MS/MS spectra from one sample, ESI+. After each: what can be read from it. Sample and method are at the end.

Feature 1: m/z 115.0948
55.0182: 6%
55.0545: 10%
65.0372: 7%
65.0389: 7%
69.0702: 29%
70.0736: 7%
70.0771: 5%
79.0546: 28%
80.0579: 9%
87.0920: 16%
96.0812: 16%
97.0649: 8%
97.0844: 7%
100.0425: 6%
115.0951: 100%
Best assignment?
Tentatively Caprolactam, OC1=NCCCCC1 (C6H11NO, [M+H]+). The selected precursor is its M+1 isotope peak. (p = 0.68) The spectrum may be mixed. It comes off at 9.1 min. CE 35.

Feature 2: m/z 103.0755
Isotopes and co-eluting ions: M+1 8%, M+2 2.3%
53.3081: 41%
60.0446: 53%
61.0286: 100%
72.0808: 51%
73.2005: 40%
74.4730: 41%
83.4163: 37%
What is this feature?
The ion is C5H11O2+. Possibly formed in the source. Much of the strong signal is not assigned to this ion. It comes off at 9.1 min. CE 35.

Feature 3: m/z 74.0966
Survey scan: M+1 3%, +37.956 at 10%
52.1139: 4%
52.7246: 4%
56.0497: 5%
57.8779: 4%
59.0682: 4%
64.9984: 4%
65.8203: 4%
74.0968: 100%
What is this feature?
Ion formula probably C4H12N+. It comes off at 9.2 min. CE 35.

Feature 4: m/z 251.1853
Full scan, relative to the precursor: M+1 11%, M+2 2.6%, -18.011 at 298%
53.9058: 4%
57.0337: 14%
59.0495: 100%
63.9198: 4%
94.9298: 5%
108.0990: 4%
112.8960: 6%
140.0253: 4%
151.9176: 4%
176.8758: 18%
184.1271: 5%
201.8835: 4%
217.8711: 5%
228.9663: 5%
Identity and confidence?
Ion C12H27O5+, likely [M+H]+ of C12H26O5; structure open. A better scan would help confirm this. (p = 0.93). It comes off at 9.1 min. CE 35.
Peak formulas, by exact mass: 57.0337: C3H5O+ (C9H22O4 lost); 59.0495: C3H7O+ (C9H20O4 lost)
Structure candidates for C12H26O5 [M+H]+, most likely first: Tetrapropylene glycol, CC(O)COC(C)COC(C)COC(C)CO: 0.48; CC(O)COCC(C)OC(C)COCC(C)O: 0.06; 1-[2-[2-(2-hydroxypropoxy)propoxy]propoxy]propan-2-ol, CC(O)COCC(C)OCC(C)OCC(C)O: 0.05; 3-[3-[3-(3-hydroxypropoxy)propoxy]propoxy]propan-1-ol, OCCCOCCCOCCCOCCCO: 0.03; not listed: 0.38

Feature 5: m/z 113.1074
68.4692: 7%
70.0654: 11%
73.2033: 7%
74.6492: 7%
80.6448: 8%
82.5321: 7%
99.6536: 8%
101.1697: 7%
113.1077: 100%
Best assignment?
The ion is C6H13N2+. A better scan would help confirm this. The spectrum may be mixed. It comes off at 9.1 min. CE 35.

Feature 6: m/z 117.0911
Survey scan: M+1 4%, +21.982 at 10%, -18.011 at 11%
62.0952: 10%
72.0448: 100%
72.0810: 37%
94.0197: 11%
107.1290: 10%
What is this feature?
Ion C6H13O2+, likely [M+H]+ of C6H12O2; structure open. Much of the strong signal is not assigned to this ion. It comes off at 9.2 min. CE 35.

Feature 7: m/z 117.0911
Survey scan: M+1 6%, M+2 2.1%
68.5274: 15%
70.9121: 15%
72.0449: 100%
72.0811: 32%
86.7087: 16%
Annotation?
Ion C6H13O2+, likely [M+H]+ of C6H12O2; structure open. Much of the strong signal is not assigned to this ion. It comes off at 9.1 min. CE 35.

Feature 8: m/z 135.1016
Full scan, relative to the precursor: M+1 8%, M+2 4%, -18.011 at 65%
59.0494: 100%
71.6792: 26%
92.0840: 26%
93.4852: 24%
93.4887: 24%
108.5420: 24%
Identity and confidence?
The ion is C6H15O3+. A better scan would help confirm this. It comes off at 9.2 min. CE 35.

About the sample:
Organism or sample type: Vibrio cholerae
MS platform: Thermo Fusion Orbitrap
Strain: N16961 background
Method: hilic pos
Genotype: wild type
Material: bacterial cells
Sample: sample source: Bacterial origin
Project: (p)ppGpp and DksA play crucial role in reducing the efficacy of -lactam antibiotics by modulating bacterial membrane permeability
